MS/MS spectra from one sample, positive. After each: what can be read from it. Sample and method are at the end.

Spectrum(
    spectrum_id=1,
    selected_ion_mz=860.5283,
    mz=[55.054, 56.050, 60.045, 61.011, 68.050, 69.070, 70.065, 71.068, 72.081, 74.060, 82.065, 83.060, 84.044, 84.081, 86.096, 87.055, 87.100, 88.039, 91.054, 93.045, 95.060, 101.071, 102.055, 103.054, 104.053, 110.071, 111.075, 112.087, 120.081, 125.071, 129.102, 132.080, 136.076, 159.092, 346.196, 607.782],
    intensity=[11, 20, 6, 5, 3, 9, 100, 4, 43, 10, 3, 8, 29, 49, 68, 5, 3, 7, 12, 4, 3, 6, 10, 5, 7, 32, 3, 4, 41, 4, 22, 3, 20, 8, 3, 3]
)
Fragments with one fitting formula: 159.092 C10H11N2+, 136.076 C8H10NO+, 110.071 C5H8N3+, 103.054 C8H7+, 102.055 C4H8NO2+, 101.071 C4H9N2O+, 91.054 C7H7+, 88.039 C3H6NO2+, 87.055 C3H7N2O+, 86.096 C5H12N+, 84.081 C5H10N+, 84.044 C4H6NO+, 83.060 C4H7N2+, 74.060 C3H8NO+, 72.081 C4H10N+, 70.065 C4H8N+, 69.070 C5H9+, 60.045 C2H6NO+, 56.050 C3H6N+, 55.054 C4H7+. Often a marker: 136.076 (tyrosine immonium), 110.071 (histidine immonium), 86.096 (leucine or isoleucine immonium); isomers are possible. tR 5.1 min.

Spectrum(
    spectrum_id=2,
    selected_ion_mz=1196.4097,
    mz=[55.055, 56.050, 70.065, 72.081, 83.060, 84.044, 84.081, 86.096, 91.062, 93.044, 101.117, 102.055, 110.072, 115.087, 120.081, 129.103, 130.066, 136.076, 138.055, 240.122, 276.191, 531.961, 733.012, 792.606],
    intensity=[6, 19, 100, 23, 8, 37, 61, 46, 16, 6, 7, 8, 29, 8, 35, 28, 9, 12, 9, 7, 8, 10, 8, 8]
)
Fragments with one fitting formula: 138.055 C7H8NO2+, 136.076 C8H10NO+, 115.087 C5H11N2O+, 102.055 C4H8NO2+, 93.044 C5H5N2+, 86.096 C5H12N+, 84.081 C5H10N+, 84.044 C4H6NO+, 83.060 C4H7N2+, 72.081 C4H10N+, 70.065 C4H8N+, 56.050 C3H6N+, 55.055 C4H7+. Often a marker: 86.096 (leucine or isoleucine immonium), 84.081 (lysine or pipecolate immonium), 84.044 (glutamate or glutamine fragment); isomers are possible. tR 5.1 min.

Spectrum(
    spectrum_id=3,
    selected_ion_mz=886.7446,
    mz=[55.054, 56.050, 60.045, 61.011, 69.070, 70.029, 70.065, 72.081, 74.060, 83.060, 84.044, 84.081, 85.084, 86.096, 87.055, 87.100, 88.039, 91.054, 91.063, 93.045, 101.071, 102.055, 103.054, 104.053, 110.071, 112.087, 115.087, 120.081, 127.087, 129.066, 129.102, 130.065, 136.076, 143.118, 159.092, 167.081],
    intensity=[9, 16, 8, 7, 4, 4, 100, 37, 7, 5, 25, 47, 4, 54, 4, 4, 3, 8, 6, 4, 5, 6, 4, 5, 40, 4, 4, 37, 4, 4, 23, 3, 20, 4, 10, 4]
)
Fragments with one fitting formula: 159.092 C10H11N2+, 136.076 C8H10NO+, 110.071 C5H8N3+, 102.055 C4H8NO2+, 91.054 C7H7+, 86.096 C5H12N+, 84.081 C5H10N+, 84.044 C4H6NO+, 74.060 C3H8NO+, 72.081 C4H10N+, 70.065 C4H8N+, 60.045 C2H6NO+, 56.050 C3H6N+, 55.054 C4H7+. Often a marker: 136.076 (tyrosine immonium), 110.071 (histidine immonium), 86.096 (leucine or isoleucine immonium); isomers are possible. tR 5.1 min.

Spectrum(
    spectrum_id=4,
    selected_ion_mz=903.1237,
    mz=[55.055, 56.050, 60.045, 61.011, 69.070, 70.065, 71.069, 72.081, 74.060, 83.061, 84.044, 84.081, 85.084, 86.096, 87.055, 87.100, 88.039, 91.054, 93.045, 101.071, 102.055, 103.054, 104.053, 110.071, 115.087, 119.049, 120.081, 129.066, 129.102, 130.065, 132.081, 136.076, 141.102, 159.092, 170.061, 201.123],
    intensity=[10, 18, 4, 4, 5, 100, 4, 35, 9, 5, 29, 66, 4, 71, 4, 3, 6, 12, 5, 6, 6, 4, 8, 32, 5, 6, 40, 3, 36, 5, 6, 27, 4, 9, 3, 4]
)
Fragments with one fitting formula: 159.092 C10H11N2+, 136.076 C8H10NO+, 132.081 C9H10N+, 115.087 C5H11N2O+, 110.071 C5H8N3+, 102.055 C4H8NO2+, 101.071 C4H9N2O+, 91.054 C7H7+, 88.039 C3H6NO2+, 86.096 C5H12N+, 84.081 C5H10N+, 84.044 C4H6NO+, 83.061 C4H7N2+, 74.060 C3H8NO+, 72.081 C4H10N+, 70.065 C4H8N+, 69.070 C5H9+, 56.050 C3H6N+, 55.055 C4H7+. Often a marker: 136.076 (tyrosine immonium), 110.071 (histidine immonium), 86.096 (leucine or isoleucine immonium); isomers are possible. tR 5.1 min.

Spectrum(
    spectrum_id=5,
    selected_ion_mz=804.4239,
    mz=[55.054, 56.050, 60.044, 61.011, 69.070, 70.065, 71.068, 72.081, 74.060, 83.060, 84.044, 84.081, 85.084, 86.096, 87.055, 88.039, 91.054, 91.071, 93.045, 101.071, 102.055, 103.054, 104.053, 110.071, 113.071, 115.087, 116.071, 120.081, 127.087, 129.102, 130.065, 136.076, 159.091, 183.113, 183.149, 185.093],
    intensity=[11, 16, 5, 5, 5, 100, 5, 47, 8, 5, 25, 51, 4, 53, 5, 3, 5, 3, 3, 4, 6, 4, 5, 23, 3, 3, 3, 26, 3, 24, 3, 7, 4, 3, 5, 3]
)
Fragments with one fitting formula: 136.076 C8H10NO+, 110.071 C5H8N3+, 102.055 C4H8NO2+, 86.096 C5H12N+, 84.081 C5H10N+, 84.044 C4H6NO+, 74.060 C3H8NO+, 72.081 C4H10N+, 70.065 C4H8N+, 56.050 C3H6N+, 55.054 C4H7+. Often a marker: 110.071 (histidine immonium), 86.096 (leucine or isoleucine immonium), 84.081 (lysine or pipecolate immonium); isomers are possible. tR 5.1 min.

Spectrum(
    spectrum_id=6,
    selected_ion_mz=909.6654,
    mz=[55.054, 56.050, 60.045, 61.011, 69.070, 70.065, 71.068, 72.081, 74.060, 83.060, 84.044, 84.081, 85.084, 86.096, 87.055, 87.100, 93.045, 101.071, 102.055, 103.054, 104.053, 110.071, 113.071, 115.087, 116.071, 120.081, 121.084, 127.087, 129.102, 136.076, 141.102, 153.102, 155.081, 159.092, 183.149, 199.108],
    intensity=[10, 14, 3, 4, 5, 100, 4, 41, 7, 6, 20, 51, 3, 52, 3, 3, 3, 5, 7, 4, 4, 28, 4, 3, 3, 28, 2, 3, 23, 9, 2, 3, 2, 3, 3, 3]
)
Fragments with one fitting formula: 136.076 C8H10NO+, 110.071 C5H8N3+, 102.055 C4H8NO2+, 101.071 C4H9N2O+, 86.096 C5H12N+, 84.081 C5H10N+, 84.044 C4H6NO+, 83.060 C4H7N2+, 74.060 C3H8NO+, 72.081 C4H10N+, 70.065 C4H8N+, 69.070 C5H9+, 56.050 C3H6N+, 55.054 C4H7+. Often a marker: 110.071 (histidine immonium), 86.096 (leucine or isoleucine immonium), 84.081 (lysine or pipecolate immonium); isomers are possible. tR 5.1 min.

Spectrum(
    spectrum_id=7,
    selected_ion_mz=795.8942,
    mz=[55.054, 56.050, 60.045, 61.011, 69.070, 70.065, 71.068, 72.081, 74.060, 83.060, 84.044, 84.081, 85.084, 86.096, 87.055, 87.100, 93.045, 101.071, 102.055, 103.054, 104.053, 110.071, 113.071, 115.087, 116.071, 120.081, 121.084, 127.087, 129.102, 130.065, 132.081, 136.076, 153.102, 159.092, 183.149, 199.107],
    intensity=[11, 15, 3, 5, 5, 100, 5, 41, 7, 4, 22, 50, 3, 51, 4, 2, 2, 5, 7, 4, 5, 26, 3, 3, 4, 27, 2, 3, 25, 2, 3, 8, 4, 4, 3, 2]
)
Fragments with one fitting formula: 136.076 C8H10NO+, 110.071 C5H8N3+, 102.055 C4H8NO2+, 101.071 C4H9N2O+, 86.096 C5H12N+, 84.081 C5H10N+, 84.044 C4H6NO+, 74.060 C3H8NO+, 72.081 C4H10N+, 70.065 C4H8N+, 69.070 C5H9+, 56.050 C3H6N+, 55.054 C4H7+. Often a marker: 110.071 (histidine immonium), 86.096 (leucine or isoleucine immonium), 84.081 (lysine or pipecolate immonium); isomers are possible. tR 5.1 min.

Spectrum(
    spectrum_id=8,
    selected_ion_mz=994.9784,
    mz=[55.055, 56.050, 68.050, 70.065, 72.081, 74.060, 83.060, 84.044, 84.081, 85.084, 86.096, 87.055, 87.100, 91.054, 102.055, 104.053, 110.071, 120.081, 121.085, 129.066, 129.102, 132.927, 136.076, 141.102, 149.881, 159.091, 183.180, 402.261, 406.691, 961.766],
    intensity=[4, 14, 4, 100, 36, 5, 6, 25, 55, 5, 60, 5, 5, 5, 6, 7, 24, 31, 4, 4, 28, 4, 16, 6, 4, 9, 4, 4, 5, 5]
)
Fragments with one fitting formula: 159.091 C10H11N2+, 141.102 C7H13N2O+, 136.076 C8H10NO+, 110.071 C5H8N3+, 102.055 C4H8NO2+, 87.055 C3H7N2O+, 86.096 C5H12N+, 84.081 C5H10N+, 84.044 C4H6NO+, 83.060 C4H7N2+, 74.060 C3H8NO+, 72.081 C4H10N+, 70.065 C4H8N+, 56.050 C3H6N+. Often a marker: 136.076 (tyrosine immonium), 110.071 (histidine immonium), 86.096 (leucine or isoleucine immonium); isomers are possible. tR 5.1 min.

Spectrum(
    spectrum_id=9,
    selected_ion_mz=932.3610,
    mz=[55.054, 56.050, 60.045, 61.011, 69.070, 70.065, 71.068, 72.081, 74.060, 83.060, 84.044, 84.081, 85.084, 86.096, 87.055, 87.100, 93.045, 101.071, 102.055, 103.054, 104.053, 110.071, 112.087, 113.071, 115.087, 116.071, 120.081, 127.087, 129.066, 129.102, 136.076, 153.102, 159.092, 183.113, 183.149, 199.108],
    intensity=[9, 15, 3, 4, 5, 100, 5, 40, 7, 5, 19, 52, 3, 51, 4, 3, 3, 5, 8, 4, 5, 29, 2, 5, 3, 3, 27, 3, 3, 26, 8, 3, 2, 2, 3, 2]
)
Fragments with one fitting formula: 136.076 C8H10NO+, 110.071 C5H8N3+, 102.055 C4H8NO2+, 101.071 C4H9N2O+, 86.096 C5H12N+, 84.081 C5H10N+, 84.044 C4H6NO+, 74.060 C3H8NO+, 72.081 C4H10N+, 70.065 C4H8N+, 56.050 C3H6N+, 55.054 C4H7+. Often a marker: 110.071 (histidine immonium), 86.096 (leucine or isoleucine immonium), 84.081 (lysine or pipecolate immonium); isomers are possible. tR 5.1 min.

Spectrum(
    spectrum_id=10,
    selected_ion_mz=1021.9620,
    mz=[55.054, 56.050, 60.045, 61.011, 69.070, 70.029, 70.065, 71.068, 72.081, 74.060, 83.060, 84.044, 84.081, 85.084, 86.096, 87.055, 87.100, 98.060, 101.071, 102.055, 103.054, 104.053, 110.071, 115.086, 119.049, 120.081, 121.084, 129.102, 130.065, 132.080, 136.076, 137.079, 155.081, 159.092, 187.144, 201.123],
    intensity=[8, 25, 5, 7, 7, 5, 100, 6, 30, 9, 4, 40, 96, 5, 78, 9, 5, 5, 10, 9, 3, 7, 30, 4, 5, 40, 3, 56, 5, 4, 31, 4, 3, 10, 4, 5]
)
Fragments with one fitting formula: 159.092 C10H11N2+, 136.076 C8H10NO+, 130.065 C9H8N+, 110.071 C5H8N3+, 102.055 C4H8NO2+, 101.071 C4H9N2O+, 87.055 C3H7N2O+, 86.096 C5H12N+, 84.081 C5H10N+, 84.044 C4H6NO+, 74.060 C3H8NO+, 72.081 C4H10N+, 70.065 C4H8N+, 69.070 C5H9+, 60.045 C2H6NO+, 56.050 C3H6N+, 55.054 C4H7+. Often a marker: 136.076 (tyrosine immonium), 110.071 (histidine immonium), 86.096 (leucine or isoleucine immonium); isomers are possible. tR 5.1 min.

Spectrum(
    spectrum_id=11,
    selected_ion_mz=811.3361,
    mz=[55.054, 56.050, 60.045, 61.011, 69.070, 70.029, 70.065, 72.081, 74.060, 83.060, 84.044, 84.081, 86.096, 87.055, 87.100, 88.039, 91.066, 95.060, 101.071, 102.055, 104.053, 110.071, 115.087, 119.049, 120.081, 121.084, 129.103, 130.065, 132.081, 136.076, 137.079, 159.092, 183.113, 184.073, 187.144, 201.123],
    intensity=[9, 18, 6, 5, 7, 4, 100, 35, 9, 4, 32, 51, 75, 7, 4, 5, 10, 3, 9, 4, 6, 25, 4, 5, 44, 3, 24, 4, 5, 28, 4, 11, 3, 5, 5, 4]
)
Fragments with one fitting formula: 159.092 C10H11N2+, 136.076 C8H10NO+, 132.081 C9H10N+, 110.071 C5H8N3+, 101.071 C4H9N2O+, 88.039 C3H6NO2+, 87.055 C3H7N2O+, 86.096 C5H12N+, 84.081 C5H10N+, 84.044 C4H6NO+, 74.060 C3H8NO+, 72.081 C4H10N+, 70.065 C4H8N+, 69.070 C5H9+, 60.045 C2H6NO+, 56.050 C3H6N+, 55.054 C4H7+. Often a marker: 136.076 (tyrosine immonium), 110.071 (histidine immonium), 84.081 (lysine or pipecolate immonium); isomers are possible. tR 5.1 min.

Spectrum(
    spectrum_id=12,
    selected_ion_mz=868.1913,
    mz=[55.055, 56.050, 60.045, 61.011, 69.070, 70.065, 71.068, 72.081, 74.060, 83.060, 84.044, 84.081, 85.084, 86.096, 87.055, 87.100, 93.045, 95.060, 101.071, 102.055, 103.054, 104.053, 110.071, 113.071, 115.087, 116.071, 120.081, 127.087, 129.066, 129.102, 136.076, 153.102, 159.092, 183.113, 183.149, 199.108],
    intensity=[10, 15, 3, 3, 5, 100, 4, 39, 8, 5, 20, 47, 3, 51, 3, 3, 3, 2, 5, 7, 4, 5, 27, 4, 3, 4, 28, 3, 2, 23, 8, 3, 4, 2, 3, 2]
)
Fragments with one fitting formula: 136.076 C8H10NO+, 110.071 C5H8N3+, 102.055 C4H8NO2+, 86.096 C5H12N+, 84.081 C5H10N+, 84.044 C4H6NO+, 74.060 C3H8NO+, 72.081 C4H10N+, 70.065 C4H8N+, 69.070 C5H9+, 56.050 C3H6N+, 55.055 C4H7+. Often a marker: 110.071 (histidine immonium), 86.096 (leucine or isoleucine immonium), 84.081 (lysine or pipecolate immonium); isomers are possible. tR 5.1 min.

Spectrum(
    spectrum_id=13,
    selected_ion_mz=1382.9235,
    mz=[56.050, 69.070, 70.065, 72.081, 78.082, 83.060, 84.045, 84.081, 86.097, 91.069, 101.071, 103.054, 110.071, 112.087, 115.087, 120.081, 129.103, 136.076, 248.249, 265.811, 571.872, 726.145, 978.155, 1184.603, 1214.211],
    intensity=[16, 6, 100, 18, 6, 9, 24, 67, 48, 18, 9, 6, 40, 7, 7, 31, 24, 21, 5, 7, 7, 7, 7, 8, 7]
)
Fragments with one fitting formula: 136.076 C8H10NO+, 115.087 C5H11N2O+, 112.087 C5H10N3+, 110.071 C5H8N3+, 103.054 C8H7+, 101.071 C4H9N2O+, 86.097 C5H12N+, 84.081 C5H10N+, 84.045 C4H6NO+, 83.060 C4H7N2+, 72.081 C4H10N+, 70.065 C4H8N+, 69.070 C5H9+, 56.050 C3H6N+. Often a marker: 136.076 (tyrosine immonium), 110.071 (histidine immonium), 86.097 (leucine or isoleucine immonium); isomers are possible. tR 5.1 min.

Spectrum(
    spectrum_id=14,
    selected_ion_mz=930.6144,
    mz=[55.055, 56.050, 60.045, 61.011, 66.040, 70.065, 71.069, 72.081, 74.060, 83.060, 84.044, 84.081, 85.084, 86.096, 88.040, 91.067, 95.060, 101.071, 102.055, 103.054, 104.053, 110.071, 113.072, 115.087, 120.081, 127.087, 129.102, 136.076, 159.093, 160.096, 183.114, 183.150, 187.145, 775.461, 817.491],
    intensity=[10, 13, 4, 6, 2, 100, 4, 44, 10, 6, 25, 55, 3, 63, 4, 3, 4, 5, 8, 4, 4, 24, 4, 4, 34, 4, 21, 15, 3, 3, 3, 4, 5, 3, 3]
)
Fragments with one fitting formula: 136.076 C8H10NO+, 110.071 C5H8N3+, 102.055 C4H8NO2+, 101.071 C4H9N2O+, 86.096 C5H12N+, 84.081 C5H10N+, 84.044 C4H6NO+, 83.060 C4H7N2+, 74.060 C3H8NO+, 72.081 C4H10N+, 70.065 C4H8N+, 56.050 C3H6N+, 55.055 C4H7+. Often a marker: 110.071 (histidine immonium), 86.096 (leucine or isoleucine immonium), 84.081 (lysine or pipecolate immonium); isomers are possible. tR 5.1 min.

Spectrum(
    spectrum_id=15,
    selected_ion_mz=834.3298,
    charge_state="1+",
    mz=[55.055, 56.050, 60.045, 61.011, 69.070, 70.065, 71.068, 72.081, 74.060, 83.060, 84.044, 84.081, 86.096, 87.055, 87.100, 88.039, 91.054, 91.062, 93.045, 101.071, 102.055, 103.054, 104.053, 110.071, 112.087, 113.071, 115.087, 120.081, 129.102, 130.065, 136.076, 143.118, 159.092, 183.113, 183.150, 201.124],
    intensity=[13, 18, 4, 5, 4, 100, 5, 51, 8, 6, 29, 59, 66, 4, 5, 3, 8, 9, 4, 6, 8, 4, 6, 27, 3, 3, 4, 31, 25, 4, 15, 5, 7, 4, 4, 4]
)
Fragments with one fitting formula: 159.092 C10H11N2+, 143.118 C7H15N2O+, 136.076 C8H10NO+, 110.071 C5H8N3+, 102.055 C4H8NO2+, 101.071 C4H9N2O+, 91.054 C7H7+, 86.096 C5H12N+, 84.081 C5H10N+, 84.044 C4H6NO+, 83.060 C4H7N2+, 74.060 C3H8NO+, 72.081 C4H10N+, 70.065 C4H8N+, 56.050 C3H6N+, 55.055 C4H7+. Often a marker: 136.076 (tyrosine immonium), 110.071 (histidine immonium), 84.081 (lysine or pipecolate immonium); isomers are possible. tR 5.1 min.

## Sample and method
Source: Mus musculus
Mass spectrometer: Q Exactive
Material: liver
Extract: 70% methanol
Data set: BAAT knockout mouse metabolome
Tags: Mouse, bile acid, BAAT
